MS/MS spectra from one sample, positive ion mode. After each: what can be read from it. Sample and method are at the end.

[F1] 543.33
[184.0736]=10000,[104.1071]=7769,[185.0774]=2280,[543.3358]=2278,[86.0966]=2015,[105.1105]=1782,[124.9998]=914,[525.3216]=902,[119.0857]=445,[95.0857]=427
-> A weak lead: LPC 20:5 or its isomer PC O-20:5, C28H48NO7P, [M+H]+. The selected precursor is its M+1 isotope peak. Elutes at 587 s.

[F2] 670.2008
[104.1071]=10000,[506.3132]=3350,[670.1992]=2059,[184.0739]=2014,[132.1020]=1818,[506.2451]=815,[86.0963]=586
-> Low-mass fragments fit 132.1020 C6H14NO2+, 104.1071 C5H14NO+, 86.0963 C5H12N+. Possible markers: 104.1071 (choline). Elutes at 588 s.

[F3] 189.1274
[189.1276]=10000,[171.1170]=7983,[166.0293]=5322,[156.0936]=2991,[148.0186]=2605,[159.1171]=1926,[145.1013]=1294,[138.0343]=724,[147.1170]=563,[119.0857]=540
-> Low-mass fragments fit 171.1170 C13H15+, 159.1171 C12H15+, 147.1170 C11H15+, 145.1013 C11H13+, 119.0857 C9H11+. Elutes at 590 s.

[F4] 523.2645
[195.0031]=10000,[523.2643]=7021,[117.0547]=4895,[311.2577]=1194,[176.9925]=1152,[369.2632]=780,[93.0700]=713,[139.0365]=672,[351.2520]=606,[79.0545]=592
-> Low-mass fragments fit 117.0547 C5H9O3+, 93.0700 C7H9+, 79.0545 C6H7+. Elutes at 591 s.

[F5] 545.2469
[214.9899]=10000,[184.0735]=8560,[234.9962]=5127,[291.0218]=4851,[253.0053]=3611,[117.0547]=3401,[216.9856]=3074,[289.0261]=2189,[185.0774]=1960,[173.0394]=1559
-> Low-mass fragments fit 117.0547 C5H9O3+. Elutes at 591 s.

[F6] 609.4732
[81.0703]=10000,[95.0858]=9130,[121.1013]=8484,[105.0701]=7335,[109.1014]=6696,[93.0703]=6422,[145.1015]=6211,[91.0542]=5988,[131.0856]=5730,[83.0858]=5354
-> Low-mass fragments fit 145.1015 C11H13+, 131.0856 C10H11+, 121.1013 C9H13+, 109.1014 C8H13+, 105.0701 C8H9+, 95.0858 C7H11+, 93.0703 C7H9+, 91.0542 C7H7+, 83.0858 C6H11+, 81.0703 C6H9+. Possible markers: 91.0542 (benzyl or tropylium). Elutes at 593 s.

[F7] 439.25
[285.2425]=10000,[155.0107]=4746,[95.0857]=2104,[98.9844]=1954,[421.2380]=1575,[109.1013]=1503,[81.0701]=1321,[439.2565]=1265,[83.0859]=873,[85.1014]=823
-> Low-mass fragments fit 109.1013 C8H13+, 95.0857 C7H11+, 85.1014 C6H13+, 83.0859 C6H11+, 81.0701 C6H9+. Elutes at 595 s.

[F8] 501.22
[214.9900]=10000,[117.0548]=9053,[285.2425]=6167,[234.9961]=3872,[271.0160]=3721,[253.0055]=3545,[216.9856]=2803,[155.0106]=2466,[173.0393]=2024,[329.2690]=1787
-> Low-mass fragments fit 117.0548 C5H9O3+. Elutes at 596 s.

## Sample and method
Study organism: Pseudonitzschia
Acquired on: Q-Exactive
Run details: material: coastal seawater dissolved organic matter; setting: coastal seawater site; extract: unfiltered
Title: Pseudonitzschia Metabolomes
Accession: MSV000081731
